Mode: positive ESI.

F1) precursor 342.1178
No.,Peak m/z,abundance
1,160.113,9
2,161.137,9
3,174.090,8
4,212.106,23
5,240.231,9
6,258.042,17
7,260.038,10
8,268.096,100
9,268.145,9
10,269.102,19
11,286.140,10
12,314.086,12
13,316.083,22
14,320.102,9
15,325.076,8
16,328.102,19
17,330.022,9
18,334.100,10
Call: Losses from the precursor: C2H4 to 314.086. By mass alone: 160.113 C11H14N+. Candidate ion formulas, none certain: C15H20NO8+ (54% of fragment height). RT = 5.9 min

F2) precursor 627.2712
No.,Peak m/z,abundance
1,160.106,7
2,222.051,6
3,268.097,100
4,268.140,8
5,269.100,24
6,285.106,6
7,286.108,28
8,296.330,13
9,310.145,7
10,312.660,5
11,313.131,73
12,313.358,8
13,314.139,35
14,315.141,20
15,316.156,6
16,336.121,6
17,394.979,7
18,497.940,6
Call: Ion formula C36H39N2O8+; adduct and structure open. A better scan would help confirm this. Confidence 0.97. RT = 5.9 min.
Peaks:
- 268.097: C16H14NO3+
- 268.140: C10H22NO7+
- 286.108: C16H16NO4+
- 310.145: C19H20NO3+
- 314.139: C18H20NO4+
- 315.141: C22H19O2+
- 316.156: C18H22NO4+
Structure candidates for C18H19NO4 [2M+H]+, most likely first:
- Coumarin 314, CCOC(=O)c1cc2cc3c4c(c2oc1=O)CCCN4CCC3 30%
- CCOC(=O)c1c(C)n(CCO)c2c1cc(O)c1ccccc12 11%
- other 59%

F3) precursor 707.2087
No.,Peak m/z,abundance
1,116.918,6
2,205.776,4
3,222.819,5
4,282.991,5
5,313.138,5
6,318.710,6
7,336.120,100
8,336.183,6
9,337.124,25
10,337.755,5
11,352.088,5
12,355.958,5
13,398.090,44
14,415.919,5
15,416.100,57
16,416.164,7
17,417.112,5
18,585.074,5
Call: Candidate ion formulas, none certain: C23H39N4O21+ (79% of fragment height). RT = 6.0 min

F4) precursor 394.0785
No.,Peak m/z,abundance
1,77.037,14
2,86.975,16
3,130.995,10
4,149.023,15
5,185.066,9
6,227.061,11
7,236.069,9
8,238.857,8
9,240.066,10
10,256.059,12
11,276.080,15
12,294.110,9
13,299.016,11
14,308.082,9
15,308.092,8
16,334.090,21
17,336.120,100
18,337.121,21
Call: Candidate ion formulas, none certain: C16H19F2KN3O2S+ (86% of fragment height). RT = 6.0 min

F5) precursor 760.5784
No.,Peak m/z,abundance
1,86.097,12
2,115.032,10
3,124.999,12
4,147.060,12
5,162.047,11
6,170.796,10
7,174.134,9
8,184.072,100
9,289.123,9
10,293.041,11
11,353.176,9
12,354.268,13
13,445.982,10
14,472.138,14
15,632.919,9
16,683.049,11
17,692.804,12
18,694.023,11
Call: A weak lead: PC 34:1, C42H82NO8P, [M+H]+. A better scan would help confirm this. Confidence 0.64. RT = 6.6 min.
Peaks:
- 86.097: C5H12N+
- 124.999: C2H6O4P+

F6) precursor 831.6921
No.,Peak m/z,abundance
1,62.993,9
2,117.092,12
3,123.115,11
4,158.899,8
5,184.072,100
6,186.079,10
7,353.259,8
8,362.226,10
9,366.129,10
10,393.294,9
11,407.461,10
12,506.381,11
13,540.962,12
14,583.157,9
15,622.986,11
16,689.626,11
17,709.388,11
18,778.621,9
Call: A weak lead: SM 42:1;O3, C47H95N2O7P, [M+H]+. Confidence 0.56. RT = 7.1 min.
Peaks:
- 117.092: C6H13O2+
- 184.072: C5H15NO4P+
- 407.461: C29H59+

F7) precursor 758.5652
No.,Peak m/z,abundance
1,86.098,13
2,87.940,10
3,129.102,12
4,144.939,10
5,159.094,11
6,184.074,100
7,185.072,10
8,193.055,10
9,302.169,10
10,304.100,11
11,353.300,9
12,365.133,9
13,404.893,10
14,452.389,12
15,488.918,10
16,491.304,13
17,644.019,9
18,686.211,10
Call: A weak lead: PC 34:2, C42H80NO8P, [M+H]+. Confidence 0.57. RT = 7.1 min.
Peaks:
- 86.098: C5H12N+
- 184.074: C5H15NO4P+
- 452.389: C24H55NO4P+

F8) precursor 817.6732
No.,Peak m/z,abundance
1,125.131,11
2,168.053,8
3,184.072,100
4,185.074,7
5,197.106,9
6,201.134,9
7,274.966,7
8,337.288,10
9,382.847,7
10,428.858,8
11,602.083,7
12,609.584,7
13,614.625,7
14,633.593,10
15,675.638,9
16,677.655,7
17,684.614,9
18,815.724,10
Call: Ion formula probably C46H94N2O7P+. A better scan would help confirm this. Confidence 0.70. RT = 7.3 min.
Peaks:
- 184.072: C5H15NO4P+
- 614.625: C42H80NO+
- 677.655: C43H85N2O3+ (loss of C3H9O4P)

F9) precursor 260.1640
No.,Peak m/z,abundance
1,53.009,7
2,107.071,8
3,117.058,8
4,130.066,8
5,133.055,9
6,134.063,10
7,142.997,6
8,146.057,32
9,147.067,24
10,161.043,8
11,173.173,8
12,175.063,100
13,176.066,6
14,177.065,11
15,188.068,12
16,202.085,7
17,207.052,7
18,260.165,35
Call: [M+H]+ of C16H21NO2; probably 2-heptyl-3-hydroxy-4(1H)-Quinolone, CCCCCCCc1nc2ccccc2c(O)c1O or a near isomer. Confidence 0.74. RT = 7.3 min.
Peaks:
- 130.066: C9H8N+ (loss of C7H14O2)
- 202.085: C12H12NO2+ (loss of C4H10)
- 260.165: C16H22NO2+ (precursor)
Structure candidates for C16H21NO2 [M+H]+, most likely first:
- 2-heptyl-3-hydroxy-4(1H)-Quinolone, CCCCCCCc1nc2ccccc2c(O)c1O 43%
- other 57%

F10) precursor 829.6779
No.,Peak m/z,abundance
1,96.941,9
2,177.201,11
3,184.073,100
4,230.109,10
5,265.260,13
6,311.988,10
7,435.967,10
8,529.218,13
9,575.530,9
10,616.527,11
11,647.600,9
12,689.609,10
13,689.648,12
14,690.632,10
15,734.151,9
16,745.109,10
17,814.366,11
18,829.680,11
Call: Ion formula probably C47H94N2O7P+. Confidence 0.57. RT = 7.5 min.
Peaks:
- 184.073: C5H15NO4P+
- 829.680: C47H94N2O7P+ (precursor)

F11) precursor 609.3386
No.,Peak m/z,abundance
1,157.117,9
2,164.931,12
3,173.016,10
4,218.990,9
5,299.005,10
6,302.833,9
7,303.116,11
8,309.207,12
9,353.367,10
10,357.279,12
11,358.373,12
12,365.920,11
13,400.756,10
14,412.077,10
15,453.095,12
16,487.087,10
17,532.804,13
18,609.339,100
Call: Ion formula probably C34H50NaO8+. Another ion of the same compound would help confirm this. RT = 7.8 min

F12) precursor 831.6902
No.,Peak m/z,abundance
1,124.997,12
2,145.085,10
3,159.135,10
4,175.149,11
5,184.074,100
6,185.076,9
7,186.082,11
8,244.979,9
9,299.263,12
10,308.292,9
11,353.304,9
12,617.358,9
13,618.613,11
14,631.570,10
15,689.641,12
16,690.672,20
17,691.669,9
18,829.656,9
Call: Ion formula probably C47H96N2O7P+. A better scan would help confirm this. Confidence 0.73. RT = 8.0 min.
Peaks:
- 124.997: C4HN2O3+
- 145.085: C7H13O3+
- 175.149: C13H19+
- 184.074: C5H15NO4P+
- 353.304: C22H41O3+
- 690.672: C45H88NO3+ (loss of C2H8NO4P)

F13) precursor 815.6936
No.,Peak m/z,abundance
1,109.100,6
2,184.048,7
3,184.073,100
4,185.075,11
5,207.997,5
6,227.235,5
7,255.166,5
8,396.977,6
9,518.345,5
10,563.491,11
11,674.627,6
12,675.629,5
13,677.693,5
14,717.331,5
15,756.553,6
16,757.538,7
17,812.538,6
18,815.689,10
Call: A weak lead: SM 42:1;O2, C47H95N2O6P, [M+H]+. A better scan would help confirm this. Confidence 0.67. RT = 8.1 min.
Peaks:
- 109.100: C8H13+
- 184.073: C5H15NO4P+
- 227.235: C15H31O+
- 563.491: C31H68N2O4P+
- 677.693: C44H89N2O2+ (loss of C3H7O4P)

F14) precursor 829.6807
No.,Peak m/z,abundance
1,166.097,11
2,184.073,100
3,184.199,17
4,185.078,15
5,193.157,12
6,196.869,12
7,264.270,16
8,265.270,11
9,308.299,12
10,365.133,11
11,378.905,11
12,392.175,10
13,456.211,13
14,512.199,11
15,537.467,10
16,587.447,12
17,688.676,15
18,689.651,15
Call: Ion formula probably C47H94N2O7P+. Confidence 0.57. RT = 8.1 min.
Peaks:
- 184.073: C5H15NO4P+
- 193.157: C13H21O+
- 264.270: C18H34N+
- 587.447: C33H64O6P+
- 688.676: C42H91NO3P+ (loss of C5H3NO4)

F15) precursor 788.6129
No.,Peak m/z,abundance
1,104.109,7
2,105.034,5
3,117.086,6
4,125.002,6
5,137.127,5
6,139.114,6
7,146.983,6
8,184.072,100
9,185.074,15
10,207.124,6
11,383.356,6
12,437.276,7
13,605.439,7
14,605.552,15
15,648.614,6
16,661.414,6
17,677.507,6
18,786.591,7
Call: Ion C44H87NO8P+, likely [M+H]+ of C44H86NO8P; structure open. Confidence 0.79. RT = 8.3 min.
Peaks:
- 105.034: C7H5O+
- 146.983: C4H4O4P+
- 184.072: C5H15NO4P+
- 207.124: C9H19O5+
- 605.552: C39H73O4+ (loss of C5H14NO4P)
- 677.507: C37H74O8P+ (loss of C7H13N)

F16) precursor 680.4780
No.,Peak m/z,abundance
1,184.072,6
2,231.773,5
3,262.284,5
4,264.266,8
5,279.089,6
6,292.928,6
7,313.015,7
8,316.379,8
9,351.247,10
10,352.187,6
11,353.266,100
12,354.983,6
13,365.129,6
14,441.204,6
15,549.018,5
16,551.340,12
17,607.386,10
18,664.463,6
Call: Ion formula probably C42H67NO4P+. A better scan would help confirm this. RT = 8.4 min

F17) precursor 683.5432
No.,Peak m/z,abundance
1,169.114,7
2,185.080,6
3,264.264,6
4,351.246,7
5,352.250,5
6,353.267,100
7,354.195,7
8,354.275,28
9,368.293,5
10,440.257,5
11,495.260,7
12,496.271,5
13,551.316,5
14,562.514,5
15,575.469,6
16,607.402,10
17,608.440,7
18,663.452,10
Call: Ion formula C38H76NaO8+; adduct and structure open. A better scan would help confirm this. Confidence 0.91. RT = 8.4 min

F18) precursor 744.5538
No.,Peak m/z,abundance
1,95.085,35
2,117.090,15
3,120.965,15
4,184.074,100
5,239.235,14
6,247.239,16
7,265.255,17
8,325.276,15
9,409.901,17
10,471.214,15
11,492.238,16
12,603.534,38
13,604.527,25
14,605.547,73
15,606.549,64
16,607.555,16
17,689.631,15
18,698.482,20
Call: Ion formula probably C41H79NO8P+. Confidence 0.74. RT = 8.6 min.
Peaks:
- 95.085: C7H11+
- 117.090: C6H13O2+
- 603.534: C39H71O4+ (loss of C2H8NO4P)
- 606.549: C38H72NO4+ (loss of C3H7O4P)

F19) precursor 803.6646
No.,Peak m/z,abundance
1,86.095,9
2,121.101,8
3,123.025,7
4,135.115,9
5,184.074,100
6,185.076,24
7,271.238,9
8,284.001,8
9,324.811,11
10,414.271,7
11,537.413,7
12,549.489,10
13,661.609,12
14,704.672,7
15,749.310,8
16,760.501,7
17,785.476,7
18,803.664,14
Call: Ion formula probably C45H92N2O7P+. RT = 8.6 min.
Peaks:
- 121.101: C9H13+
- 184.074: C5H15NO4P+
- 271.238: C15H31N2O2+
- 549.489: C35H65O4+
- 704.672: C42H91NO4P+ (loss of C3HNO3)
- 803.664: C45H92N2O7P+ (precursor)

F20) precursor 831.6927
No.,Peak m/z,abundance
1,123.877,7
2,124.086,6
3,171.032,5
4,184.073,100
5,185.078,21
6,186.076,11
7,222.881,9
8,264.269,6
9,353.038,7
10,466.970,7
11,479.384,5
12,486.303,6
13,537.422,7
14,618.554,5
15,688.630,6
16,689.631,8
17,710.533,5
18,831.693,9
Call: Ion formula probably C47H96N2O7P+. Confidence 0.74. RT = 8.6 min.
Peaks:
- 184.073: C5H15NO4P+
- 264.269: C18H34N+
- 479.384: C26H56O5P+
- 831.693: C47H96N2O7P+ (precursor)

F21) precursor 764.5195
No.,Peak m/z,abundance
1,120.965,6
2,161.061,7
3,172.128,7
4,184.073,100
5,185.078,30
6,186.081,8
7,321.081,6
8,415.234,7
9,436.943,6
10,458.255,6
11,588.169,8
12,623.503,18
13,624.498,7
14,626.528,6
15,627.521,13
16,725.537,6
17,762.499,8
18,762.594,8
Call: Ion formula probably C43H75NO8P+. Confidence 0.87. RT = 9.1 min.
Peaks:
- 161.061: C10H9O2+
- 184.073: C5H15NO4P+
- 623.503: C41H67O4+ (loss of C2H8NO4P)

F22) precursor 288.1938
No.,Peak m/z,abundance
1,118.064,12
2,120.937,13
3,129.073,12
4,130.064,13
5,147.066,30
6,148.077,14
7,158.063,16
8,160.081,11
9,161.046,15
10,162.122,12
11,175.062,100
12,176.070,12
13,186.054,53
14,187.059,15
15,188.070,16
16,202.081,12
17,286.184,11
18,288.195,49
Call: Ion formula probably C18H26NO2+. RT = 9.2 min

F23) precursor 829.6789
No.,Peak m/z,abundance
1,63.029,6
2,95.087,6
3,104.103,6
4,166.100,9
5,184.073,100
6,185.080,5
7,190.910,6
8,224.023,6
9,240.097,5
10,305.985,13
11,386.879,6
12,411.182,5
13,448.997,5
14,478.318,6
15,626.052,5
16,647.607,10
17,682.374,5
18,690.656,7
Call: Ion formula probably C47H94N2O7P+. Confidence 0.74. RT = 9.2 min.
Peaks:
- 184.073: C5H15NO4P+
- 185.080: C9H13O4+
- 690.656: C41H89NO4P+ (loss of C6H5NO3)

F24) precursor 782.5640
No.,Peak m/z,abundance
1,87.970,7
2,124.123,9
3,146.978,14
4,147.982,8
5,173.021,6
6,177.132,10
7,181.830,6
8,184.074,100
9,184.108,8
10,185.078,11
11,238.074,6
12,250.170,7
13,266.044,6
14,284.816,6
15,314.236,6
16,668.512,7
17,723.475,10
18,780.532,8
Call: Ion formula probably C42H82NNaO8P+. Confidence 0.66. RT = 9.3 min

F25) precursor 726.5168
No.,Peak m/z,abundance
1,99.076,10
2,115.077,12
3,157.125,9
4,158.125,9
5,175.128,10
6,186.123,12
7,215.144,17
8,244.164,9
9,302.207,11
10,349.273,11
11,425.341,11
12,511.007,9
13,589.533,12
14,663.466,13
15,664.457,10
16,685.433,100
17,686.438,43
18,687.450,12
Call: By mass alone: 115.077 C6H11O2+. RT = 9.4 min

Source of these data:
MS platform: maXis
Preparation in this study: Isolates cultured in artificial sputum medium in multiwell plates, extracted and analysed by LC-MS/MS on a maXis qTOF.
Sample: run type: pooled QC
Study: CF Strains ASM Media
Repository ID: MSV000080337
